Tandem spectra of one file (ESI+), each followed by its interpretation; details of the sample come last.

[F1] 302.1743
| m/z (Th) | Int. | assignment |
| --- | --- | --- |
| 103.054 | 28 | C8H7+ (C10H17NO3 lost) |
| 104.059 | 2 |  |
| 129.071 | 4 |  |
| 131.049 | 100 | C9H7O+ (C9H17NO2 lost) |
| 132.052 | 8 |  |
| 135.044 | 24 | C8H7O2+ (C10H17NO lost) |
| 141.069 | 24 | C11H9+ (C7H15NO3 lost) |
| 142.072 | 3 |  |
| 157.067 | 3 |  |
| 159.045 | 4 |  |
| 161.059 | 18 | C10H9O2+ (C8H15NO lost) |
| 169.064 | 25 | C12H9O+ (C6H15NO2 lost) |
| 170.069 | 3 |  |
| 171.079 | 3 |  |
| 187.074 | 6 | C12H11O2+ (C6H13NO lost) |
| 197.059 | 9 |  |
| 199.075 | 8 | C13H11O2+ (C5H13NO lost) |
| 201.091 | 6 | C13H13O2+ (C5H11NO lost) |
| 227.070 | 11 |  |
| 302.172 | 2 | C18H24NO3+ precursor |
Interpretation: Best ion formula, uncertain: C18H24NO3+. Observed at 379 s.

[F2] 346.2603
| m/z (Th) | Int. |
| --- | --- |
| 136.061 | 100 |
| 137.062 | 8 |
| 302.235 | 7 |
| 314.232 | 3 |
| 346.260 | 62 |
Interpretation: Small ions: 136.061 C5H6N5+. Tentative formulas, best first: C19H32N5O+, score 0.45. Observed at 382 s.

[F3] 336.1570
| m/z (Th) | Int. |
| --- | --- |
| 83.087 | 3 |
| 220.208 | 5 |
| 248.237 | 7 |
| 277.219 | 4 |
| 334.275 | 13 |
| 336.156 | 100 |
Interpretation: Ion formula C19H23NNaO3+; adduct and structure open. Another ion of the same compound would help confirm this. Observed at 389 s.

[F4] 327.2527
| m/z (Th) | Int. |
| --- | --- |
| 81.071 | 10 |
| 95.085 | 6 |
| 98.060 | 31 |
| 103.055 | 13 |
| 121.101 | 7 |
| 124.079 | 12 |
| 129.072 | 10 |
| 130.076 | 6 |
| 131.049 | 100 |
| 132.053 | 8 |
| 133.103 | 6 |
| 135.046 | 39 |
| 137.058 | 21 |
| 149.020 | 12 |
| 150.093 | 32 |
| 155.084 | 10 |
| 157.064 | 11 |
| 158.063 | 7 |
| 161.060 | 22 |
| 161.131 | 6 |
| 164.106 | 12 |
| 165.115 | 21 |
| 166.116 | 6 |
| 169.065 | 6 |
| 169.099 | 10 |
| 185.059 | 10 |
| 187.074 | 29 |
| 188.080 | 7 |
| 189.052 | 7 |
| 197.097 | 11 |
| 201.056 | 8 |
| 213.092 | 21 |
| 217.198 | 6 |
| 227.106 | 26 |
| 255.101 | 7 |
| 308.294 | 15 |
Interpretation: Small ions: 121.101 C9H13+, 103.055 C8H7+, 98.060 C5H8NO+. Observed at 394 s.

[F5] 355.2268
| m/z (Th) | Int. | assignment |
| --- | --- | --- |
| 83.050 | 3 |  |
| 112.075 | 20 |  |
| 113.077 | 3 |  |
| 121.095 | 4 |  |
| 131.047 | 13 |  |
| 135.041 | 4 |  |
| 135.086 | 3 |  |
| 137.058 | 4 |  |
| 138.089 | 7 |  |
| 141.070 | 29 | C11H9+ |
| 142.077 | 3 |  |
| 149.097 | 100 | C10H13O+ |
| 150.096 | 5 |  |
| 151.075 | 40 | C9H11O2+ |
| 152.077 | 5 |  |
| 161.059 | 10 | C10H9O2+ (C13H22O lost) |
| 161.095 | 3 |  |
| 164.104 | 3 |  |
| 169.065 | 63 | C12H9O+ (C11H22O2 lost) |
| 170.066 | 6 |  |
| 173.059 | 3 |  |
| 187.078 | 3 |  |
| 189.092 | 3 |  |
| 191.106 | 20 | C12H15O2+ (C11H16O lost) |
| 197.059 | 25 | C13H9O2+ (C10H22O lost) |
| 199.074 | 32 |  |
| 201.057 | 4 |  |
| 217.125 | 5 |  |
| 227.070 | 89 | C14H11O3+ (C9H20 lost) |
| 228.074 | 8 |  |
| 242.123 | 5 |  |
| 257.154 | 9 | C17H21O2+ (C6H10O lost) |
| 312.160 | 25 |  |
| 355.225 | 3 | C23H31O3+ precursor |
Interpretation: Best ion formula, uncertain: C23H31O3+. Observed at 395 s.

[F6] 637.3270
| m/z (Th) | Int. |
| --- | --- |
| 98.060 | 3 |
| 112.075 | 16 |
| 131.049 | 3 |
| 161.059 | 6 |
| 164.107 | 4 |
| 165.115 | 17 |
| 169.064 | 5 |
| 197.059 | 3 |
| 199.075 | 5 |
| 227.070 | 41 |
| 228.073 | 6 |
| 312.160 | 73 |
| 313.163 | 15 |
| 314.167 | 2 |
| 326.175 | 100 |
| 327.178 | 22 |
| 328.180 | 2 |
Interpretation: Small ions: 112.075 C6H10NO+. Tentative formulas, best first: C39H45N2O6+, score 0.20. Observed at 397 s.

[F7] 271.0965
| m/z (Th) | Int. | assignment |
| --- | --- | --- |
| 131.049 | 9 | C9H7O+ (C7H8O3 lost) |
| 147.044 | 38 | C9H7O2+ (C7H8O2 lost) |
| 148.047 | 3 |  |
| 159.044 | 12 | C10H7O2+ (C6H8O2 lost) |
| 175.039 | 4 | C10H7O3+ (C6H8O lost) |
| 203.034 | 100 | C11H7O4+ (C5H8 lost) |
| 204.037 | 9 |  |
Interpretation: Tentatively Imperatorin, CC(C)=CCOc1c2occc2cc2ccc(=O)oc12 (C16H14O4, [M+H]+). Class: Coumarins and derivatives. Observed at 398 s.
Structure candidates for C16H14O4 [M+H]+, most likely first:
  Imperatorin, CC(C)=CCOc1c2occc2cc2ccc(=O)oc12 0.61
  isoimperatorin, CC(C)=CCOc1c2ccoc2cc2oc(=O)ccc12 0.09
  9-(2-methylbut-3-en-2-yloxy)furo[3,2-g]chromen-7-one, C=CC(C)(C)Oc1c2occc2cc2ccc(=O)oc12 0.09
  not listed 0.21

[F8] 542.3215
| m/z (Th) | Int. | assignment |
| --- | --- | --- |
| 86.096 | 3 |  |
| 104.107 | 3 |  |
| 107.084 | 4 |  |
| 121.102 | 4 |  |
| 135.116 | 3 |  |
| 146.981 | 100 | C2H5NaO4P+ |
| 147.118 | 3 |  |
| 147.985 | 4 |  |
| 149.135 | 2 |  |
| 164.993 | 8 |  |
| 184.073 | 3 |  |
| 203.034 | 4 |  |
| 227.071 | 5 | C14H11O3+ |
| 233.081 | 2 |  |
| 240.096 | 3 |  |
| 312.161 | 8 |  |
| 333.176 | 2 |  |
| 337.274 | 71 | C21H37O3+ |
| 338.275 | 20 |  |
| 339.283 | 2 |  |
| 359.258 | 6 | C23H35O3+ (C3H15NNaO4P lost) |
| 360.260 | 3 |  |
| 371.178 | 2 |  |
| 483.248 | 76 | C23H41NaO7P+ (C3H9N lost) |
| 484.195 | 2 |  |
| 484.249 | 21 |  |
| 485.259 | 3 |  |
| 540.320 | 3 |  |
| 542.325 | 33 |  |
Interpretation: C26H50NNaO7P+; most likely C26H50NO7P as [M+Na]+. No structure assigned. Observed at 403 s.

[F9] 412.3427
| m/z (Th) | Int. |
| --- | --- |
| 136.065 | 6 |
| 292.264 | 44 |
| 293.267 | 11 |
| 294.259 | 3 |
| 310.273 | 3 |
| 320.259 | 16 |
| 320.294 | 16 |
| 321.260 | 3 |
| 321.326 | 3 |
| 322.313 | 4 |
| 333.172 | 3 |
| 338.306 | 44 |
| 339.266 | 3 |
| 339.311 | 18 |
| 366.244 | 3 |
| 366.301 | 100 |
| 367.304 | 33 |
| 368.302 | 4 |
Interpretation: Best ion formula, uncertain: C24H46NO4+. Observed at 404 s.

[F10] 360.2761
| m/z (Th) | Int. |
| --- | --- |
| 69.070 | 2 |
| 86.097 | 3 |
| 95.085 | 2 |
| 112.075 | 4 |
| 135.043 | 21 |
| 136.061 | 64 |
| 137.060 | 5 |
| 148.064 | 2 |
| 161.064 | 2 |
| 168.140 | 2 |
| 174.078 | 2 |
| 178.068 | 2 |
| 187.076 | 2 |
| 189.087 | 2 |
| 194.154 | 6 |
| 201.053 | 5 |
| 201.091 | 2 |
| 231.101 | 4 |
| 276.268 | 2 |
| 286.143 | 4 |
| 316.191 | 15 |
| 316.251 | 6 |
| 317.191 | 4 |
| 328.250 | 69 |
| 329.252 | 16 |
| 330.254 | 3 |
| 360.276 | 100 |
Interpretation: Mass differences fit CH4O to 328.250. Small ions: 137.060 C8H9O2+, 136.061 C5H6N5+, 112.075 C6H10NO+. Observed at 405 s.

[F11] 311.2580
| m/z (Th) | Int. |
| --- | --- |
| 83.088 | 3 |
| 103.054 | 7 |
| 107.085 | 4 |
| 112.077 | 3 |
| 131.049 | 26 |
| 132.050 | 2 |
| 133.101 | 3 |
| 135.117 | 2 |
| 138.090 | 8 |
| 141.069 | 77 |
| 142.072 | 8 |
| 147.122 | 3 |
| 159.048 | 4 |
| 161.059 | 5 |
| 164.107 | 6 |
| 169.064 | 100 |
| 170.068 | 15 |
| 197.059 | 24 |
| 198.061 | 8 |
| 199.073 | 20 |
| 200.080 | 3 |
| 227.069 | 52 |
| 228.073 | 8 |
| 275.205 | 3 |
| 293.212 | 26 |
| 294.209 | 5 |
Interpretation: Best ion formula, uncertain: C19H35O3+. Observed at 410 s.

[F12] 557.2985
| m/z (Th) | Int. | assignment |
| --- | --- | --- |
| 71.086 | 5 | C5H11+ |
| 81.071 | 2 |  |
| 83.087 | 3 |  |
| 85.101 | 7 | C6H13+ |
| 95.085 | 10 | C7H11+ |
| 97.101 | 3 |  |
| 109.027 | 2 |  |
| 109.101 | 9 | C8H13+ |
| 123.117 | 7 | C9H15+ |
| 127.040 | 3 |  |
| 137.132 | 6 | C10H17+ |
| 151.146 | 2 |  |
| 191.001 | 5 | C6H7O5S+ |
| 192.103 | 2 |  |
| 201.053 | 2 |  |
| 221.227 | 5 | C16H29+ |
| 239.237 | 59 | C16H31O+ |
| 240.240 | 11 |  |
| 257.248 | 13 |  |
| 258.253 | 2 |  |
| 275.258 | 4 |  |
| 310.145 | 3 |  |
| 313.274 | 100 | C19H37O3+ |
| 314.277 | 22 |  |
| 315.280 | 3 |  |
| 328.189 | 3 |  |
| 331.284 | 6 | C19H39O4+ |
| 373.110 | 3 |  |
| 472.179 | 3 |  |
| 486.193 | 3 |  |
Interpretation: Tentatively the lipid SQMG 16:0 (C25H48O11S, [M+H]+). Observed at 411 s.

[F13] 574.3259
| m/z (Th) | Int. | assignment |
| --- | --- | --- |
| 81.071 | 2 |  |
| 85.102 | 3 |  |
| 95.087 | 4 |  |
| 109.100 | 6 | C8H13+ |
| 112.076 | 4 |  |
| 123.116 | 3 |  |
| 137.132 | 2 |  |
| 139.148 | 2 |  |
| 191.002 | 5 |  |
| 201.054 | 10 | C12H9O3+ |
| 209.010 | 2 |  |
| 221.226 | 3 |  |
| 239.237 | 64 | C16H31O+ |
| 240.240 | 12 |  |
| 257.247 | 8 | C16H33O2+ |
| 275.259 | 3 |  |
| 286.142 | 8 | C17H20NO3+ |
| 287.145 | 3 |  |
| 313.274 | 100 | C19H37O3+ |
| 314.277 | 20 |  |
| 331.284 | 10 | C19H39O4+ |
| 332.287 | 3 |  |
| 350.173 | 7 |  |
| 353.264 | 10 |  |
| 444.180 | 4 |  |
| 539.289 | 3 |  |
| 571.286 | 3 |  |
| 572.290 | 4 |  |
Interpretation: Tentatively the lipid SQMG 16:0 (C25H48O11S, [M+NH4]+). Observed at 412 s.

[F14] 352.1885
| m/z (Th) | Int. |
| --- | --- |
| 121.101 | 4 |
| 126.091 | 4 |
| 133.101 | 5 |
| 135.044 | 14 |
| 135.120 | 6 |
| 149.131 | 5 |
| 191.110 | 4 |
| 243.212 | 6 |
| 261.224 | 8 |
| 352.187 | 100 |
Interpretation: Ion formula C20H27NNaO3+; adduct and structure open. Another ion of the same compound would help confirm this. Observed at 416 s.

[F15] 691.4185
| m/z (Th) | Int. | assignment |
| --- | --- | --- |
| 123.041 | 7 | C5H8NaO2+ |
| 189.164 | 2 |  |
| 217.158 | 4 |  |
| 235.169 | 3 |  |
| 257.151 | 84 | C15H22NaO2+ |
| 258.154 | 14 |  |
| 275.162 | 18 | C15H24NaO3+ |
| 276.165 | 3 |  |
| 354.204 | 8 |  |
| 357.204 | 100 | C20H30NaO4+ |
| 358.208 | 24 |  |
| 359.210 | 3 |  |
| 362.173 | 6 |  |
Interpretation: Best ion formula, uncertain: C40H60NaO8+. Class: Prenol lipids. Observed at 423 s.

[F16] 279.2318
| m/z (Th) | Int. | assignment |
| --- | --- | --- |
| 67.055 | 18 | C5H7+ |
| 79.054 | 12 | C6H7+ |
| 81.033 | 5 | C5H5O+ (C13H26O lost) |
| 81.071 | 58 | C6H9+ (C12H22O2 lost) |
| 93.071 | 22 |  |
| 95.086 | 100 | C7H11+ (C11H20O2 lost) |
| 105.070 | 10 | C8H9+ (C10H22O2 lost) |
| 107.084 | 15 |  |
| 109.101 | 33 | C8H13+ (C10H18O2 lost) |
| 117.072 | 9 |  |
| 119.086 | 10 | C9H11+ (C9H20O2 lost) |
| 121.100 | 23 | C9H13+ (C9H18O2 lost) |
| 123.113 | 14 |  |
| 131.084 | 16 |  |
| 133.098 | 11 |  |
| 135.116 | 15 | C10H15+ (C8H16O2 lost) |
| 137.133 | 5 | C10H17+ (C8H14O2 lost) |
| 145.100 | 6 |  |
| 147.115 | 9 |  |
| 149.099 | 7 |  |
| 149.130 | 15 |  |
| 159.118 | 14 |  |
| 167.024 | 5 |  |
| 173.134 | 12 |  |
| 209.151 | 8 |  |
| 215.072 | 10 |  |
| 223.168 | 5 | C14H23O2+ (C4H8 lost) |
| 232.206 | 8 |  |
| 236.203 | 19 |  |
| 237.191 | 5 |  |
| 261.216 | 7 |  |
Interpretation: Ion formula C18H31O2+; adduct and structure open. Class: Fatty Acyls. A better scan would help confirm this. Observed at 426 s.

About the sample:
Source given for the study: food metagenome
Mass spectrometer: maXis
Study design: Untargeted metabolomics of diverse complex food samples, including condiments, sauces, spices and sweeteners, extracted with ethanol. The study is a survey of food chemistry with no designed group comparison.
Preparation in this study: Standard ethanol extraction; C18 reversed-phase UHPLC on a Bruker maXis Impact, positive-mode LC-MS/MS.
This injection: extract: ethanol; method: C18 RP-UHPLC, positive mode, maXis Impact
Data set: GFOP - Food - Plate10 complex condiments
